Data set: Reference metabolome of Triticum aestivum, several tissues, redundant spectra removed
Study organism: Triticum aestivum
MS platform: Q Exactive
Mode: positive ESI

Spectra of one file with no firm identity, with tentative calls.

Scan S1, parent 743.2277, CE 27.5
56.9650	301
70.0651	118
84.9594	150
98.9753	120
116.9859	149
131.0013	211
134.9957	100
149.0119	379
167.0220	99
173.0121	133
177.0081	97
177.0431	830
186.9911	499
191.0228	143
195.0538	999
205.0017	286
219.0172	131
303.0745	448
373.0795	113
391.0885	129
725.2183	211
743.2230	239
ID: By mass alone: 70.0651 C4H8N+.

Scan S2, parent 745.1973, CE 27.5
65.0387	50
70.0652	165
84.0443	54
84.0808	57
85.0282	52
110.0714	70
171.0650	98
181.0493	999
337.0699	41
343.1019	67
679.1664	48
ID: By mass alone: 171.0650 C8H11O4+, 110.0714 C5H8N3+, 85.0282 C4H5O2+, 84.0808 C5H10N+, 84.0443 C4H6NO+, 70.0652 C4H8N+.

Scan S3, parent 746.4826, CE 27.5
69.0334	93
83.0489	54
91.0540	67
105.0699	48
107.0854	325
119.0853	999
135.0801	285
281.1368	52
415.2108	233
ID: By mass alone: 135.0801 C9H11O+, 119.0853 C9H11+, 107.0854 C8H11+, 91.0540 C7H7+, 83.0489 C5H7O+, 69.0334 C4H5O+.

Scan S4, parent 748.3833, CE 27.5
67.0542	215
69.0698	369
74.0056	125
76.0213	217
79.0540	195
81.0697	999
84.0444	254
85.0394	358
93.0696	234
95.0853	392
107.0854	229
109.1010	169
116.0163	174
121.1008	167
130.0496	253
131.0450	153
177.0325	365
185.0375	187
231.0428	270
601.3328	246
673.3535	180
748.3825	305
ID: By mass alone: 130.0496 C5H8NO3+, 121.1008 C9H13+, 109.1010 C8H13+, 107.0854 C8H11+, 95.0853 C7H11+, 93.0696 C7H9+, 85.0394 C3H5N2O+, 84.0444 C4H6NO+, 81.0697 C6H9+, 79.0540 C6H7+, 69.0698 C5H9+, 67.0542 C5H7+.

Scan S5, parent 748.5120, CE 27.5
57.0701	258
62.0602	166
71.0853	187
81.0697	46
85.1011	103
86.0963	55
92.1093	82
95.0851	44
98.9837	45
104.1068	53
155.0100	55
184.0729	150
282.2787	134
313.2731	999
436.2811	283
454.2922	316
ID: A weak lead: PS 33:1, C39H74NO10P, [M+H]+.
Peaks:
  57.0701 C4H9+
  62.0602 C2H8NO+
  71.0853 C5H11+
  81.0697 C6H9+
  85.1011 C6H13+
  86.0963 C5H12N+
  95.0851 C7H11+
  98.9837 H4O4P+
  104.1068 C5H14NO+
  155.0100 C3H8O5P+
  184.0729 C5H15NO4P+
  282.2787 C18H36NO+
  313.2731 C19H37O3+
  436.2811 C21H43NO6P+
  454.2922 C21H45NO7P+

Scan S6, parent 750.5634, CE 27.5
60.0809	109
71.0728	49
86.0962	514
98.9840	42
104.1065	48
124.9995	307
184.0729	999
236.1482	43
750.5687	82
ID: The ion is C40H81NO9P+. Likely class: Glycerophospholipids.
Peaks:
  60.0809 C3H10N+
  86.0962 C5H12N+
  98.9840 H4O4P+
  104.1065 C5H14NO+
  124.9995 C2H6O4P+
  184.0729 C5H15NO4P+
  236.1482 C10H22NO5+
  750.5687 C40H81NO9P+ (precursor)

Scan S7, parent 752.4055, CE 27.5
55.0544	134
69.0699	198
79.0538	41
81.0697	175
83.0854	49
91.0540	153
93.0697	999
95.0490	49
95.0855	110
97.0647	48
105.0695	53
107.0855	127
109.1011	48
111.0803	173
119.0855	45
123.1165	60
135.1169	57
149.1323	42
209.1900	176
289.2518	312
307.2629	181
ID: Formula candidates: C35H62NO16+, score 0.75. Top candidate: [M+NH4]+ of C35H58O16. If C35H62NO16+: peaks explained: 307.2629 C20H35O2+, 289.2518 C20H33O+, 209.1900 C14H25O+, 149.1323 C11H17+, 135.1169 C10H15+, 123.1165 C9H15+, 119.0855 C9H11+, 111.0803 C7H11O+, 109.1011 C8H13+, 107.0855 C8H11+, 105.0695 C8H9+, 97.0647 C6H9O+, 95.0855 C7H11+, 95.0490 C6H7O+, 93.0697 C7H9+, 91.0540 C7H7+, 83.0854 C6H11+, 81.0697 C6H9+, 79.0538 C6H7+, 69.0699 C5H9+, 55.0544 C4H7+.

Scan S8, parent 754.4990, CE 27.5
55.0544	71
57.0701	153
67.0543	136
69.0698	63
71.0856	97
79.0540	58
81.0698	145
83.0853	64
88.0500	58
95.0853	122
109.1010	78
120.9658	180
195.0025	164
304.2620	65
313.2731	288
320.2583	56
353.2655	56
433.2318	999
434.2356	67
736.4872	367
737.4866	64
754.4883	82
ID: A weak lead: PE 34:2;O, C39H74NO9P, [M+Na]+.
Peaks:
  55.0544 C4H7+
  57.0701 C4H9+
  67.0543 C5H7+
  69.0698 C5H9+
  71.0856 C5H11+
  79.0540 C6H7+
  81.0698 C6H9+
  83.0853 C6H11+
  95.0853 C7H11+
  109.1010 C8H13+
  195.0025 C3H9NaO6P+
  304.2620 C20H34NO+
  313.2731 C19H37O3+
  320.2583 C20H34NO2+
  353.2655 C19H38NaO4+
  433.2318 C19H39NaO7P+
  736.4872 C39H72NNaO8P+

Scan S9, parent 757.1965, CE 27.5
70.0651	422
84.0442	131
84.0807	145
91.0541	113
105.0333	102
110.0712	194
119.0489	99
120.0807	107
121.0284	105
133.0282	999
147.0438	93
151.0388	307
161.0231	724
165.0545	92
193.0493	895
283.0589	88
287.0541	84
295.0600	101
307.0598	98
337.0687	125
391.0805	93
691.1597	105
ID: By mass alone: 120.0807 C8H10N+, 110.0712 C5H8N3+, 91.0541 C7H7+, 84.0807 C5H10N+, 84.0442 C4H6NO+, 70.0651 C4H8N+.

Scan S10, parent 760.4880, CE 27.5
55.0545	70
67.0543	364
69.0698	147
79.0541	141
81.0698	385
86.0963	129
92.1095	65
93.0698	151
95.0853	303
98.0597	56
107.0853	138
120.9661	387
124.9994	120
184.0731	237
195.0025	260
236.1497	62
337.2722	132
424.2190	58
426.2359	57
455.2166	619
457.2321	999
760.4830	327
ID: By mass alone: 107.0853 C8H11+, 98.0597 C5H8NO+, 95.0853 C7H11+, 93.0698 C7H9+, 86.0963 C5H12N+, 81.0698 C6H9+, 79.0541 C6H7+, 69.0698 C5H9+, 67.0543 C5H7+, 55.0545 C4H7+.

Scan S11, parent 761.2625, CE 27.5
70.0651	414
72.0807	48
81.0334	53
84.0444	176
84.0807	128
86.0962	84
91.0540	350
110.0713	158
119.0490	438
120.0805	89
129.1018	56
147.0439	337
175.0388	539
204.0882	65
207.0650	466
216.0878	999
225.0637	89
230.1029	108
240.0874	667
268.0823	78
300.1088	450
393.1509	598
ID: By mass alone: 129.1018 C6H13N2O+, 120.0805 C8H10N+, 110.0713 C5H8N3+, 91.0540 C7H7+, 86.0962 C5H12N+, 84.0807 C5H10N+, 84.0444 C4H6NO+, 81.0334 C5H5O+, 70.0651 C4H8N+.

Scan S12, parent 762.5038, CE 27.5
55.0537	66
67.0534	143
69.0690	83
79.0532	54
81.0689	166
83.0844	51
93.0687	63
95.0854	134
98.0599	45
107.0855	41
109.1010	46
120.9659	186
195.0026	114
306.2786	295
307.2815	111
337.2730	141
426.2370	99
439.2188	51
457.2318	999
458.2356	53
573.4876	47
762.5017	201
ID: [M+Na]+ of C41H74NO8P; a weak lead is LNAPE 18:2/N-18:2, CCCCCC=CCC=CCCCCCCCC(=O)NCCOP(=O)(O)OCC(O)COC(=O)CCCCCCCC=CCC=CCCCCC or something close to it.
Peaks:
  55.0537 C4H7+
  67.0534 C5H7+
  69.0690 C5H9+
  79.0532 C6H7+
  81.0689 C6H9+
  83.0844 C6H11+
  95.0854 C7H11+
  98.0599 C5H8NO+
  107.0855 C8H11+
  109.1010 C8H13+
  195.0026 C3H9NaO6P+
  306.2786 C20H36NO+
  337.2730 C21H37O3+
  426.2370 C20H38NNaO5P+
  457.2318 C21H39NaO7P+
  573.4876 C37H65O4+
  762.5017 C41H74NNaO8P+ (precursor)
Ranked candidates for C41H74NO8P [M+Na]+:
  LNAPE 18:2/N-18:2, CCCCCC=CCC=CCCCCCCCC(=O)NCCOP(=O)(O)OCC(O)COC(=O)CCCCCCCC=CCC=CCCCCC (0.67)
  something else (0.33)

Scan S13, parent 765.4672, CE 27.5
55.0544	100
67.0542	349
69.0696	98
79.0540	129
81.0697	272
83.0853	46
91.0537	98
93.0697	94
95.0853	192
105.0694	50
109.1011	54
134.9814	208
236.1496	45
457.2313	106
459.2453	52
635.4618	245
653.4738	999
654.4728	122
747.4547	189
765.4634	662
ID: Neutral losses: H2O to 747.4547. By mass alone: 109.1011 C8H13+, 95.0853 C7H11+, 93.0697 C7H9+, 91.0537 C7H7+, 81.0697 C6H9+, 79.0540 C6H7+, 69.0696 C5H9+, 67.0542 C5H7+, 55.0544 C4H7+.

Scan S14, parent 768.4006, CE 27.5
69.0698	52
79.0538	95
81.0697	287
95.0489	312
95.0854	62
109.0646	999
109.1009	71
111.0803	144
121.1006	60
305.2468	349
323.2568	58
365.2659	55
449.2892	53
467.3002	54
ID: By mass alone: 121.1006 C9H13+, 111.0803 C7H11O+, 109.1009 C8H13+, 109.0646 C7H9O+, 95.0854 C7H11+, 95.0489 C6H7O+, 81.0697 C6H9+, 79.0538 C6H7+, 69.0698 C5H9+.

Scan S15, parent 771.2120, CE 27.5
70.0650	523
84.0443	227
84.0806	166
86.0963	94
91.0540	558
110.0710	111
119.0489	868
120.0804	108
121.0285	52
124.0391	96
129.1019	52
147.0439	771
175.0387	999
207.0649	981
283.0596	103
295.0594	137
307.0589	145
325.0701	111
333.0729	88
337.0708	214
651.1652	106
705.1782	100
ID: By mass alone: 129.1019 C6H13N2O+, 124.0391 C6H6NO2+, 120.0804 C8H10N+, 110.0710 C5H8N3+, 91.0540 C7H7+, 86.0963 C5H12N+, 84.0806 C5H10N+, 84.0443 C4H6NO+, 70.0650 C4H8N+.

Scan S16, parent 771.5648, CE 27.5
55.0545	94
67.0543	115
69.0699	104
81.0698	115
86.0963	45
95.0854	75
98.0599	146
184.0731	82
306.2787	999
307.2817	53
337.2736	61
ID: Tentative composition C42H80N2O8P+.
Peaks:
  55.0545 C4H7+
  67.0543 C5H7+
  69.0699 C5H9+
  81.0698 C6H9+
  86.0963 C5H12N+
  95.0854 C7H11+
  98.0599 C5H8NO+
  184.0731 C5H15NO4P+
  306.2787 C20H36NO+
  337.2736 C21H37O3+

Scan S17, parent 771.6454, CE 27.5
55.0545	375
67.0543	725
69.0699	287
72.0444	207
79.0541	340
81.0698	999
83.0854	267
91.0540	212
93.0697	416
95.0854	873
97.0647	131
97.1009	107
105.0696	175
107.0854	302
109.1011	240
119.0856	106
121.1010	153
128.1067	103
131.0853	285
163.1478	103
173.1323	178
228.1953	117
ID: By mass alone: 173.1323 C13H17+, 163.1478 C12H19+, 131.0853 C10H11+, 128.1067 C7H14NO+, 121.1010 C9H13+, 119.0856 C9H11+, 109.1011 C8H13+, 107.0854 C8H11+, 105.0696 C8H9+, 97.1009 C7H13+, 97.0647 C6H9O+, 95.0854 C7H11+, 93.0697 C7H9+, 91.0540 C7H7+, 83.0854 C6H11+, 81.0698 C6H9+, 79.0541 C6H7+, 72.0444 C3H6NO+, 69.0699 C5H9+, 67.0543 C5H7+, 55.0545 C4H7+.

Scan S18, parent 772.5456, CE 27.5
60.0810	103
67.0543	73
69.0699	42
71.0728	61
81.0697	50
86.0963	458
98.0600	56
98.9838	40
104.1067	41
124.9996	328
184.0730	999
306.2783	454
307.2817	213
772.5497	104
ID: Probably PC 34:3;O, C42H78NO9P, as [M+H]+.
Peaks:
  60.0810 C3H10N+
  67.0543 C5H7+
  69.0699 C5H9+
  81.0697 C6H9+
  86.0963 C5H12N+
  98.0600 C5H8NO+
  98.9838 H4O4P+
  104.1067 C5H14NO+
  124.9996 C2H6O4P+
  184.0730 C5H15NO4P+
  306.2783 C20H36NO+
  772.5497 C42H79NO9P+ (precursor)

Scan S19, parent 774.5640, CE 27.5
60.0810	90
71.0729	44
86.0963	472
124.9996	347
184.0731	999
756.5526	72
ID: C42H81NO9P+; most likely C42H80NO9P as [M+H]+. No structure assigned. Likely class: Glycerophospholipids.
Peaks:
  60.0810 C3H10N+
  86.0963 C5H12N+
  124.9996 C2H6O4P+
  184.0731 C5H15NO4P+
  756.5526 C42H79NO8P+

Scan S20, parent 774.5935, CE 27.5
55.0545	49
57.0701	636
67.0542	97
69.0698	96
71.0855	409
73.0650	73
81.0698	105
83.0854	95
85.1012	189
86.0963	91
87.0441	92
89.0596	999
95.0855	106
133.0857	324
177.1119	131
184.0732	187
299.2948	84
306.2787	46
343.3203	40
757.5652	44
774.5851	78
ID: C39H84NO13+; most likely C39H80O13 as [M+NH4]+. No structure assigned.
Peaks:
  55.0545 C4H7+
  57.0701 C4H9+
  67.0542 C5H7+
  69.0698 C5H9+
  71.0855 C5H11+
  73.0650 C4H9O+
  81.0698 C6H9+
  83.0854 C6H11+
  85.1012 C6H13+
  87.0441 C4H7O2+
  89.0596 C4H9O2+
  95.0855 C7H11+
  133.0857 C6H13O3+
  177.1119 C8H17O4+
  184.0732 C9H12O4+•
  299.2948 C19H39O2+
  306.2787 C20H36NO+
  343.3203 C21H43O3+
  757.5652 C39H81O13+
  774.5851 C39H84NO13+ (precursor)
Ranked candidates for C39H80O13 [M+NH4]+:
  CCCCCCCCCCCCCCCOCCOCCOCCOCCOCCOCCOCCOCCOCCOCCOCCOCCO (0.08)
  CCCCCCCCCCCCCOCC(C)OCC(C)OCCOCCOCCOCCOCCOCCOCCOCCOCCOCCO (in silico) (0.03)
  CCCCCCCCCCCCOCC(C)OCC(C)OCC(C)OCCOCCOCCOCCOCCOCCOCCOCCOCCO (in silico) (0.03)
  something else (0.86)

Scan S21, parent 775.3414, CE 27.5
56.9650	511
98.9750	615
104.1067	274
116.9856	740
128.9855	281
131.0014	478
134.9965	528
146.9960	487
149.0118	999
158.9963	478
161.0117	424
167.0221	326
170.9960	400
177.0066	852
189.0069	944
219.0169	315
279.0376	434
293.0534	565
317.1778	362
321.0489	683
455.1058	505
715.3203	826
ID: Neutral losses: C2H4O2 to 715.3203. By mass alone: 104.1067 C5H14NO+.

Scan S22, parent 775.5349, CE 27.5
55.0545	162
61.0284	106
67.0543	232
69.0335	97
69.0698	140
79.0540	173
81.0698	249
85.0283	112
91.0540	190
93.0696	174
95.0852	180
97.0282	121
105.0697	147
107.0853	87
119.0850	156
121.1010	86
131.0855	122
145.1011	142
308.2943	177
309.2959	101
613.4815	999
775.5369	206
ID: Tentative composition C45H75O10+.
Peaks:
  55.0545 C4H7+
  61.0284 C2H5O2+
  67.0543 C5H7+
  69.0335 C4H5O+
  69.0698 C5H9+
  79.0540 C6H7+
  81.0698 C6H9+
  85.0283 C4H5O2+
  91.0540 C7H7+
  93.0696 C7H9+
  95.0852 C7H11+
  97.0282 C5H5O2+
  105.0697 C8H9+
  107.0853 C8H11+
  119.0850 C9H11+
  121.1010 C9H13+
  131.0855 C10H11+
  145.1011 C11H13+
  613.4815 C39H65O5+
  775.5369 C45H75O10+ (precursor)
